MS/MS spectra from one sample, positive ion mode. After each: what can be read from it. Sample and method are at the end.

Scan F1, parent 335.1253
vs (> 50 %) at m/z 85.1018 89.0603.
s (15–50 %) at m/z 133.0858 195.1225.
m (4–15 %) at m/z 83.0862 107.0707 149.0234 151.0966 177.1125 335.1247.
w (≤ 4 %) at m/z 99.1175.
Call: Ion formula probably C19H20NaO4+. Another ion of the same compound would help confirm this. Estimated probability 0.75. RT 1.5 min.

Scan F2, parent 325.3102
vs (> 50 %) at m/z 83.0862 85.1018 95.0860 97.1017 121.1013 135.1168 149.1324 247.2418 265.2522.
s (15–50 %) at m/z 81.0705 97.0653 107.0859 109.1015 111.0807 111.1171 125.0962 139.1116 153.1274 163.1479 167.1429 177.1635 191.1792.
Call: Main product ions: 149.1324 C11H17+, 135.1168 C10H15+, 97.1017 C7H13+, 83.0862 C6H11+. The ion is C21H41O2+. Estimated probability 1.00. RT 1.5 min.

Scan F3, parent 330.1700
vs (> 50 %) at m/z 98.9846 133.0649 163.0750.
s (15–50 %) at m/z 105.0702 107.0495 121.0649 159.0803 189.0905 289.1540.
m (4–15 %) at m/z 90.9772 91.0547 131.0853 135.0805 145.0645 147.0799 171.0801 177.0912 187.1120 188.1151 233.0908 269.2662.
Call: Low-mass fragments fit 133.0649 C9H9O+, 107.0495 C7H7O+, 105.0702 C8H9+. RT 1.5 min.

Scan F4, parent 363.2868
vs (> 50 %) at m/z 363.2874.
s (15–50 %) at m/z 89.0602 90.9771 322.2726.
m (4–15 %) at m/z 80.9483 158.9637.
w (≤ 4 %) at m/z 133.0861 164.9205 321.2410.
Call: Mass differences fit C3H6 to 321.2410. The ion is C21H40NaO3+. Another ion of the same compound would help confirm this. RT 1.5 min.

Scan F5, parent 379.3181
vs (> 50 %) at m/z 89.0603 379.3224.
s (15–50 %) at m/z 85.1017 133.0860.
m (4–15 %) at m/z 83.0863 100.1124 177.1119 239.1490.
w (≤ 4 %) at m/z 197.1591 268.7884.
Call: Low-mass fragments fit 133.0860 C6H13O3+, 89.0603 C4H9O2+, 85.1017 C6H13+. Possible markers: 133.0860 (polyethylene glycol unit), 89.0603 (polyethylene glycol unit). RT 1.5 min.

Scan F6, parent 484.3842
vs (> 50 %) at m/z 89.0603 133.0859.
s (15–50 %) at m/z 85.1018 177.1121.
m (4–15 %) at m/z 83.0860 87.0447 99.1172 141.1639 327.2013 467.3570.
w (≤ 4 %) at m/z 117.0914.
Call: Main product ions: 133.0859 C6H13O3+, 89.0603 C4H9O2+, 85.1018 C6H13+. Tentatively CCCCCCCCCCOCCOCCOCCOCCOCCOCCOCCO or a related isomer (C24H50O8, [M+NH4]+). Estimated probability 0.54. RT 1.5 min.
Possible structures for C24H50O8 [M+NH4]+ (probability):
  CCCCCCCCCCOCCOCCOCCOCCOCCOCCOCCO (0.54)
  something else (0.46)

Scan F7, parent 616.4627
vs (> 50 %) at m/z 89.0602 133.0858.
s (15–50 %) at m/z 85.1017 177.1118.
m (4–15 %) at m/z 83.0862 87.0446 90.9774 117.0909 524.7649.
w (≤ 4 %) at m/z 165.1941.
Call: Assigned ions: 177.1118 C8H17O4+, 133.0858 C6H13O3+, 89.0602 C4H9O2+, 87.0446 C4H7O2+, 85.1017 C6H13+, 83.0862 C6H11+. Tentatively CCCCCCCCCCOCCOCCOCCOCCOCCOCCOCCOCCOCCOCCO or a related isomer (C30H62O11, [M+NH4]+). Class: Organooxygen compounds. Estimated probability 0.52. RT 1.5 min.
Possible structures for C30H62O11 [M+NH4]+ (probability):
  CCCCCCCCCCOCCOCCOCCOCCOCCOCCOCCOCCOCCOCCO (0.37)
  something else (0.63)

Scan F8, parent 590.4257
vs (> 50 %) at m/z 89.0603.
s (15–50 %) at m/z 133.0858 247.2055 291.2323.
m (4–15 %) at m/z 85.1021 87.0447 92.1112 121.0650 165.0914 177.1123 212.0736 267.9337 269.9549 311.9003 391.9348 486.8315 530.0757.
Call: Fragment formulas: 291.2323 C19H31O2+, 121.0650 C8H9O+. Tentatively CCCCCCCCCc1ccc(OCCOCCOCCOCCOCCOCCOCCOCCO)cc1 or a related isomer (C31H56O9, [M+NH4]+). Estimated probability 0.52. RT 1.5 min.
Possible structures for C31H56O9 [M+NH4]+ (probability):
  CCCCCCCCCc1ccc(OCCOCCOCCOCCOCCOCCOCCOCCO)cc1 (0.15)
  CCCCCCC(C)(C)c1ccc(OCCOCCOCCOCCOCCOCCOCCOCCO)cc1 (0.15)
  something else (0.70)

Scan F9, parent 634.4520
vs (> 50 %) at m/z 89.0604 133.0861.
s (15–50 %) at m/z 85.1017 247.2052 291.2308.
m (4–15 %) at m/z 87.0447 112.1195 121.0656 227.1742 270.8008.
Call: [M+NH4]+ of C33H60O10; best candidate, uncertain: Nonoxynol-9, CCCCCCCCCc1ccc(OCCOCCOCCOCCOCCOCCOCCOCCOCCO)cc1. Estimated probability 0.51. RT 1.5 min.
Possible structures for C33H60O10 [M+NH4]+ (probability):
  Nonoxynol-9, CCCCCCCCCc1ccc(OCCOCCOCCOCCOCCOCCOCCOCCOCCO)cc1 (0.51)
  CCCCCCC(C)(C)c1ccc(OCCOCCOCCOCCOCCOCCOCCOCCOCCO)cc1 (0.08)
  CCC(C)CC(C)(CC)c1ccc(OCCOCCOCCOCCOCCOCCOCCOCCOCCO)cc1 (0.06)
  CCC(C)CCC(CC)c1ccc(OCCOCCOCCOCCOCCOCCOCCOCCOCCO)cc1 (0.06)
  something else (0.29)

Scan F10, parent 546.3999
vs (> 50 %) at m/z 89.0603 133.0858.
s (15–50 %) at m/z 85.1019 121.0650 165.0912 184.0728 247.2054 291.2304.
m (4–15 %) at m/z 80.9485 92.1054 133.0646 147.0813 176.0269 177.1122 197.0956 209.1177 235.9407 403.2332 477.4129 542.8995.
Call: Main product ions: 121.0650 C8H9O+, 85.1019 C6H13+. Tentatively CCCCCCCCCc1ccc(OCCOCCOCCOCCOCCOCCOCCO)cc1 or a related isomer (C29H52O8, [M+NH4]+). Class: Phenol ethers. Estimated probability 0.52. RT 1.5 min.
Possible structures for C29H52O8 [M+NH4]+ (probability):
  CCCCCCCCCc1ccc(OCCOCCOCCOCCOCCOCCOCCO)cc1 (0.48)
  CCCCCCC(C)(C)c1ccc(OCCOCCOCCOCCOCCOCCOCCO)cc1 (0.06)
  CCC(C)CCC(CC)c1ccc(OCCOCCOCCOCCOCCOCCOCCO)cc1 (0.05)
  CC(C)CCCCCCc1ccc(OCCOCCOCCOCCOCCOCCOCCO)cc1 (0.03)
  something else (0.38)

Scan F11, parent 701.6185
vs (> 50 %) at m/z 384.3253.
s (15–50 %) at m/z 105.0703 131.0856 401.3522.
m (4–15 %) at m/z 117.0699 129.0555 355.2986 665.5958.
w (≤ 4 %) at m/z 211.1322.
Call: Fragments: 131.0856 C10H11+, 129.0555 C6H9O3+, 117.0699 C9H9+, 105.0703 C8H9+. Ion formula probably C44H81N2O4+. Class: Fatty Acyls. Estimated probability 0.67. RT 1.6 min.
Possible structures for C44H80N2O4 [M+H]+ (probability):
  CCCCCCC(O)CCCCCCCCCCC(=O)NCc1cccc(CNC(=O)CCCCCCCCCCC(O)CCCCCC)c1 (0.33)
  something else (0.67)

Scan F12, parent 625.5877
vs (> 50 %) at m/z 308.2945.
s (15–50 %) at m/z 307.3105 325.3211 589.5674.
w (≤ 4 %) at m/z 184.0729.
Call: The ion is C38H77N2O4+. RT 1.6 min.

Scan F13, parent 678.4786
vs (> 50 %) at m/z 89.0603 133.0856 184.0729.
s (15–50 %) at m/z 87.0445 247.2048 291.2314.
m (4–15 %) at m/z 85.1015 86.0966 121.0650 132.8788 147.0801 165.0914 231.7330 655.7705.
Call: Low-mass fragments fit 89.0603 C4H9O2+, 87.0445 C4H7O2+, 85.1015 C6H13+. Possible markers: 89.0603 (polyethylene glycol unit). RT 1.6 min.

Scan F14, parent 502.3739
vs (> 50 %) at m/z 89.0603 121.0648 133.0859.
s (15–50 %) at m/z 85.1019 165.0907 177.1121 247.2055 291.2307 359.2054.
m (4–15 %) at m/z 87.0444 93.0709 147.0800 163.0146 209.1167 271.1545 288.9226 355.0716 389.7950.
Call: Main product ions: 165.0907 C10H13O2+, 121.0648 C8H9O+, 87.0444 C4H7O2+, 85.1019 C6H13+. Tentatively CCCCCCCCCc1ccc(OCCOCCOCCOCCOCCOCCO)cc1 or a related isomer (C27H48O7, [M+NH4]+). Class: Benzene and substituted derivatives. Estimated probability 0.51. RT 1.6 min.
Possible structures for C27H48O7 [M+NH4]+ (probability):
  CCCCCCC(C)(C)c1ccc(OCCOCCOCCOCCOCCOCCO)cc1 (0.21)
  CCCCCCCCCc1ccc(OCCOCCOCCOCCOCCOCCO)cc1 (0.14)
  something else (0.65)

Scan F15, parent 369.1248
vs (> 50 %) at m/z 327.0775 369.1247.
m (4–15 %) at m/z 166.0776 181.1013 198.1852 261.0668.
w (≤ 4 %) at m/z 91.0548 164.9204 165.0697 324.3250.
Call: The ion is C21H22O4P+. This scan alone may not settle the call. RT 1.6 min.

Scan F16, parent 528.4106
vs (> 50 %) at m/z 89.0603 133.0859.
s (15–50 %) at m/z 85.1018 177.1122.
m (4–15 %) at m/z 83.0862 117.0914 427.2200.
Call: Fragments: 177.1122 C8H17O4+, 133.0859 C6H13O3+, 117.0914 C6H13O2+, 89.0603 C4H9O2+, 85.1018 C6H13+, 83.0862 C6H11+. Tentatively CCCCCCCCCCOCCOCCOCCOCCOCCOCCOCCOCCO or a related isomer (C26H54O9, [M+NH4]+). Class: Organooxygen compounds. Estimated probability 0.52. RT 1.6 min.
Possible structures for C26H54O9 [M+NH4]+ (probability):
  CCCCCCCCCCOCCOCCOCCOCCOCCOCCOCCOCCO (0.47)
  CC(C)CCCCCCCOCCOCCOCCOCCOCCOCCOCCOCCO (0.08)
  CCCCCC(CCC)COCCOCCOCCOCCOCCOCCOCCOCCO (0.04)
  something else (0.41)

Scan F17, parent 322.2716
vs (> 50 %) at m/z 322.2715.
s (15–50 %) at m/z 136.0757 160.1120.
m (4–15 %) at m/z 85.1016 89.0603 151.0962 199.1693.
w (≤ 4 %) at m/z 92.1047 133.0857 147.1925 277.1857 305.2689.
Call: The ion is C18H37NNaO2+. Another ion of the same compound would help confirm this. RT 1.6 min.

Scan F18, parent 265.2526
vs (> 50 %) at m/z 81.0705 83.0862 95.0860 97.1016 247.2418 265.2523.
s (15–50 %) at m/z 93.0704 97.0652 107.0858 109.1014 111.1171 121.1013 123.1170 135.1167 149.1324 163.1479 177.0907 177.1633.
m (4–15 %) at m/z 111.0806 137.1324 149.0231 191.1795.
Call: Fragment formulas: 97.1016 C7H13+, 95.0860 C7H11+, 83.0862 C6H11+. The ion is C18H33O+. Estimated probability 1.00. RT 1.6 min.

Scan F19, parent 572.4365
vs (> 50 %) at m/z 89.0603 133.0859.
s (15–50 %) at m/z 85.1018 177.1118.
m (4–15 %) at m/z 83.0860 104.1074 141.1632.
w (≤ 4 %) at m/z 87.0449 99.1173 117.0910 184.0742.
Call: Main product ions: 133.0859 C6H13O3+, 89.0603 C4H9O2+. Tentatively CCCCCCCCCCOCCOCCOCCOCCOCCOCCOCCOCCOCCO or a related isomer (C28H58O10, [M+NH4]+). Class: Organooxygen compounds. Estimated probability 0.52. RT 1.7 min.
Possible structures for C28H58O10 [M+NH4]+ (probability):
  CCCCCCCCCCOCCOCCOCCOCCOCCOCCOCCOCCOCCO (0.32)
  CC(C)CCCCCCCOCCOCCOCCOCCOCCOCCOCCOCCOCCO (0.04)
  something else (0.64)

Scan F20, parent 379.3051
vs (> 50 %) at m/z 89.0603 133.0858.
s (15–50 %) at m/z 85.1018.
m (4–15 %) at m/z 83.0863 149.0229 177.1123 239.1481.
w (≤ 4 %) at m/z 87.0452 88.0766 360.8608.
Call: Main product ions: 177.1123 C8H17O4+, 133.0858 C6H13O3+, 89.0603 C4H9O2+, 85.1018 C6H13+, 83.0863 C6H11+. Tentatively 2-[2-[2-[2-(2-decoxyethoxy)ethoxy]ethoxy]ethoxy]ethanol, CCCCCCCCCCOCCOCCOCCOCCOCCO or a related isomer (C20H42O6, [M+H]+). Estimated probability 0.51. RT 1.7 min.
Possible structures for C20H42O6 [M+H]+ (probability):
  2-[2-[2-[2-(2-decoxyethoxy)ethoxy]ethoxy]ethoxy]ethanol, CCCCCCCCCCOCCOCCOCCOCCOCCO (0.37)
  CCCCCCC(C)CCOCCOCCOCCOCCOCCO (0.06)
  something else (0.57)

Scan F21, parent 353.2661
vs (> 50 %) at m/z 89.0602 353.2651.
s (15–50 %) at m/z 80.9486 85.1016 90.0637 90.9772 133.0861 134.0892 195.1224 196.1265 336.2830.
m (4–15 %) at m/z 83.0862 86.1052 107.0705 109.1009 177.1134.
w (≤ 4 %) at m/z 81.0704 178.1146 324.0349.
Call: Low-mass fragments fit 133.0861 C6H13O3+, 89.0602 C4H9O2+, 85.1016 C6H13+. Possible markers: 133.0861 (polyethylene glycol unit), 89.0602 (polyethylene glycol unit). RT 1.7 min.

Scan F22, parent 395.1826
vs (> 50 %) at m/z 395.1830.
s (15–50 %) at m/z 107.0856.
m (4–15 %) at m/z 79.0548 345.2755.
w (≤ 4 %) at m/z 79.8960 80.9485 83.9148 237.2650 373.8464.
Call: Fragments: 107.0856 C8H11+, 79.0548 C6H7+. Ion C22H28NaO5+, likely [M+Na]+ of C22H28O5; structure open. Class: Prenol lipids. Estimated probability 0.78. RT 1.7 min.
Possible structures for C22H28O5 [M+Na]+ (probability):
  Prednylidene, C=C1CC2C3CCC4=CC(=O)C=CC4(C)C3C(O)CC2(C)C1(O)C(=O)CO (0.31)
  3-ketotauranin, C=C1CCC2C(C)(C)C(=O)CCC2(C)C1CC1=C(O)C(=O)C(CO)=CC1=O (0.03)
  something else (0.66)

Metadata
Species: Homo sapiens
Instrument: Exactive (Thermo Scientific)
Preparation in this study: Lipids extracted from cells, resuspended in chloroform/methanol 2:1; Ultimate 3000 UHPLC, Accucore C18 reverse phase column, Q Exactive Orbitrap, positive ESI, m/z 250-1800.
Extract: chloroform/methanol
Material: hepatoma cells
Strain: HepG2
Treatment: palmitate
Data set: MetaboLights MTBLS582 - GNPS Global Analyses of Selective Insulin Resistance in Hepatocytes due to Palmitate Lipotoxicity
